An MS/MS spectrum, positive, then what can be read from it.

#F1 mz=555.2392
LARGE (>25%): m/z 128.0712 [C6H10NO2+], 170.0809 [C8H12NO3+], 188.0931 [C8H14NO4+]
SMALL (<25%): m/z 82.0652 [C5H8N+], 100.0780, 110.0639, 111.0460, 126.0597, 129.0513, 152.0719 [C8H10NO2+], 171.0856, 189.0977, 273.1151, 350.1445 [C14H24NO9+], 351.1475
Identity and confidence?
Ion formula probably C22H39N2O14+. Estimated probability 0.68. Eluted at 30 s.
Candidates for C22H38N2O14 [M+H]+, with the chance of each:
- 0.11 CC(=O)NC1C(O)OC(C)C(O)C1OC1OC(C)C(O)C(OC2OC(CO)C(O)C(O)C2O)C1NC(C)=O (in silico)
- 0.04 CC(=O)NC1C(O)CC(CO)OC1OC1C(O)CC(OC2C(CO)OC(O)C(NC(C)=O)C2O)OC1CO
- 0.03 CC(=O)NC1C(OC2C(O)C(CO)OC(OC3C(O)C(C)OC(O)C3O)C2NC(C)=O)OC(C)C(O)C1O
- 0.82 something else

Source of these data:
Species named by the depositors: Homo sapiens
Acquired on: maXis
Study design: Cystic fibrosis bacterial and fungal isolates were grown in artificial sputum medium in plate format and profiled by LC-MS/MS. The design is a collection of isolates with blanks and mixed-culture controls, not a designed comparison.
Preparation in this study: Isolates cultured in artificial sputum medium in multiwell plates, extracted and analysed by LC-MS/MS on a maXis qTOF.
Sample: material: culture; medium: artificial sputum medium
Data set: CF Strains ASM Media
Tags: Cystic Fibrosis, isolates, pathogen
Accession: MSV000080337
